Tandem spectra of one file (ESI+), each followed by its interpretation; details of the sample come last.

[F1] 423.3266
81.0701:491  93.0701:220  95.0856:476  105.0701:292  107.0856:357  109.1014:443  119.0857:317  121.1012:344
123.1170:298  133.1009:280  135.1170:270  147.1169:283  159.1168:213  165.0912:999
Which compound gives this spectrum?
Low-mass fragments fit 159.1168 C12H15+, 147.1169 C11H15+, 135.1170 C10H15+, 133.1009 C10H13+, 123.1170 C9H15+, 119.0857 C9H11+, 109.1014 C8H13+, 107.0856 C8H11+, 105.0701 C8H9+, 95.0856 C7H11+, 93.0701 C7H9+, 81.0701 C6H9+. Observed at 536 s.

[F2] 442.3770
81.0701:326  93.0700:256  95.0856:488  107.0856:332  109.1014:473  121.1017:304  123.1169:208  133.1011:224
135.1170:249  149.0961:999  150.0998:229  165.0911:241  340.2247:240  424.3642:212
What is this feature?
Ion C30H49O2+, likely [M+H]+ of C30H48O2; structure open. Class: Prenol lipids. What was isolated is the M+1 isotope of that ion. Observed at 537 s.

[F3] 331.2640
81.0701:362 [C6H9+]  91.0544:211 [C7H7+]  93.0699:208 [C7H9+]  95.0855:280 [C7H11+]  105.0698:160 [C8H9+]  107.0857:173 [C8H11+]  109.1015:191 [C8H13+]  119.0856:227 [C9H11+]
121.1012:244  133.1012:199 [C10H13+]  135.1171:138 [C10H15+]  147.1166:164 [C11H15+]  161.1321:170 [C12H17+]  331.2632:999 [C22H35O2+ (precursor)]
Which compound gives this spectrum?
Tentatively the lipid FA 22:4;O (C22H36O3, [M+H-H2O]+). Observed at 540 s.

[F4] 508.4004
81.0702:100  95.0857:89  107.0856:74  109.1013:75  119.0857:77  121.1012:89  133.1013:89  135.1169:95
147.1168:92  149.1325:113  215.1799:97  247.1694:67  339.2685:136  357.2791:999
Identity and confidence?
Ion C30H54NO5+, likely [M+NH4]+ of C30H50O5; structure open. Much of the strong signal is not assigned to this ion. Observed at 542 s.

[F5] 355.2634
81.0701:386 [C6H9+]  83.0857:282 [C6H11+]  95.0856:371 [C7H11+]  97.1013:257 [C7H13+]  145.1013:414 [C11H13+]  149.1327:235 [C11H17+]  218.8680:231  308.9000:417
309.2582:517 [C23H33+ (CH2O2 lost)]  314.2455:643  316.2522:510  316.7548:237  339.2212:402  355.2633:999 [C24H35O2+ (precursor)]
Identity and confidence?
Composition C24H35O2+; not identified further. Possibly formed in the source. Observed at 543 s.

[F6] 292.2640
79.0546:23 [C6H7+]  81.0337:122 [C5H5O+]  81.0701:33 [C6H9+]  83.0858:28 [C6H11+]  84.0811:25 [C5H10N+]  86.0966:113 [C5H12N+]  91.0542:14 [C7H7+]  93.0699:13 [C7H9+]
95.0492:46 [C6H7O+]  95.0855:29 [C7H11+]  112.0758:76 [C6H10NO+]  119.0854:13 [C9H11+]  207.1745:27 [C14H23O+ (C5H11N lost)]  292.2636:999 [C19H34NO+ (precursor)]
Identity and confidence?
Probably FA 14:2 amide of piperidine, C19H33NO, as [M+H]+. Observed at 543 s.

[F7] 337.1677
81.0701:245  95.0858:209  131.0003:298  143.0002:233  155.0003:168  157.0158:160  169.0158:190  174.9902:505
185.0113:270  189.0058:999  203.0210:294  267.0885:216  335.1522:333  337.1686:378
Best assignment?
Reads as metal adduct ion. Observed at 547 s.

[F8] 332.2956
74.0968:136 [C4H12N+]  79.0545:474 [C6H7+]  81.0701:483 [C6H9+]  91.0543:414 [C7H7+]  93.0700:527 [C7H9+]  95.0856:371 [C7H11+]  107.0855:334 [C8H11+]  109.1013:213 [C8H13+]
119.0857:218 [C9H11+]  121.1012:654  128.1072:142 [C7H14NO+]  133.1012:160 [C10H13+]  135.1169:323 [C10H15+]  332.2949:999 [C22H38NO+ (precursor)]
What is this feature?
Tentatively the lipid FA 18:4 amide of isobutylamine (C22H37NO, [M+H]+). Observed at 548 s.

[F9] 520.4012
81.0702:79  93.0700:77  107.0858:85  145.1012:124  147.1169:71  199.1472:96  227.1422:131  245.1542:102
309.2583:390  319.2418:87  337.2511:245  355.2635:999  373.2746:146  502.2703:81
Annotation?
Low-mass fragments fit 147.1169 C11H15+, 145.1012 C11H13+, 107.0858 C8H11+, 93.0700 C7H9+, 81.0702 C6H9+. Observed at 557 s.

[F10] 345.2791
71.0859:52 [C5H11+]  81.0700:63 [C6H9+]  95.0855:57 [C7H11+]  109.1010:35  137.0961:75 [C9H13O+]  149.0963:121 [C10H13O+]  163.1119:151 [C11H15O+]  165.0912:999 [C10H13O2+]
175.1127:47 [C12H15O+]  177.0911:104 [C11H13O2+]  191.1066:125 [C12H15O2+]  205.1224:156 [C13H17O2+]  219.1378:60 [C14H19O2+]  345.2790:315 [C23H37O2+ (precursor)]
Annotation?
Ion formula probably C23H37O2+. Observed at 561 s.
Possible structures (probability): 2-dec-2-enyl-2,5,7,8-tetramethyl-3,4-dihydrochromen-6-ol, CCCCCCCC=CCC1(C)CCc2c(C)c(O)c(C)c(C)c2O1 as [M+H]+: 0.18; Cc1c(C)c2c(c(C)c1O)CCC(C)(CCCCCCCCCCO)O2 as [M+H-H2O]+: 0.10; Cc1c(O)c(O)c(C)c2c1CCC(C)(CCCC(C)CCCC(C)C)O2 as [M+H-H2O]+: 0.07; none of these: 0.65

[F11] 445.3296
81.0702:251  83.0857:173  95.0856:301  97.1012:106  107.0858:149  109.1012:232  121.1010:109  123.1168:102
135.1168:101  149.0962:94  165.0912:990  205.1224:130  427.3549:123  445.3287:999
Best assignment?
Low-mass fragments fit 165.0912 C10H13O2+, 149.0962 C10H13O+, 135.1168 C10H15+, 123.1168 C9H15+, 109.1012 C8H13+, 107.0858 C8H11+, 97.1012 C7H13+, 95.0856 C7H11+, 83.0857 C6H11+, 81.0702 C6H9+. Formula candidates: C26H46NaO4+, score 0.09. Observed at 571 s.

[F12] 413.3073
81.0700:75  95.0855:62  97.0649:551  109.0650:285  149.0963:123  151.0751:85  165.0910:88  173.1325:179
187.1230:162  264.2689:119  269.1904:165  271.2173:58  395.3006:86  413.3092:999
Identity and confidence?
Low-mass fragments fit 173.1325 C13H17+, 149.0963 C10H13O+, 109.0650 C7H9O+, 97.0649 C6H9O+, 95.0855 C7H11+, 81.0700 C6H9+. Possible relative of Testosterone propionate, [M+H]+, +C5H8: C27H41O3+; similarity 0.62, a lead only. Observed at 575 s.

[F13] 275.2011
70.0655:13  79.0544:11  81.0700:36  88.0758:38  95.0856:29  106.0864:23  109.0648:38  137.0598:999 [C8H9O2+]
151.0757:25  163.0755:16  165.0915:11  256.2643:13  257.2653:13  275.2007:25 [C18H27O2+ (precursor)]
Identity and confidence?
Ion C18H27O2+, likely [M+H]+ of C18H26O2; structure open. Observed at 577 s.

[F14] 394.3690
82.0654:93 [C5H8N+]  116.9722:119  116.9846:78  131.0003:80  158.9953:63  173.0118:118  174.9902:195  177.0060:63
189.0055:206  252.2681:100 [C17H34N+]  264.2690:999 [C18H34N+]  282.2783:87  331.1787:210  349.1880:188
What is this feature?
Ion formula probably C25H48NO2+. Observed at 577 s.

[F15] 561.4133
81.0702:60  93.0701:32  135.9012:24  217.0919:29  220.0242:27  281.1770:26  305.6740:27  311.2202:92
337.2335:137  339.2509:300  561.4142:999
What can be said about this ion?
Low-mass fragments fit 93.0701 C7H9+, 81.0702 C6H9+. Observed at 579 s.

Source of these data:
Organisms in the study include: Homo sapiens, Solanum lycopersicum
Mass spectrometer: Q Exactive
Study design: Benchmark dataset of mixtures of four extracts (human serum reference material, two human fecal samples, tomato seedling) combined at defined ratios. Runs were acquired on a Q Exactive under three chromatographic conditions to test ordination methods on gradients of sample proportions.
Sample: extract: 70/30 methanol/water, SPE; material: mixture of extracts; method: C18-RTshift chromatography, positive mode, Q Exactive; group: mixture percent fecal 1_fecal 2_tomato_serum: 0_50_0_50
Project: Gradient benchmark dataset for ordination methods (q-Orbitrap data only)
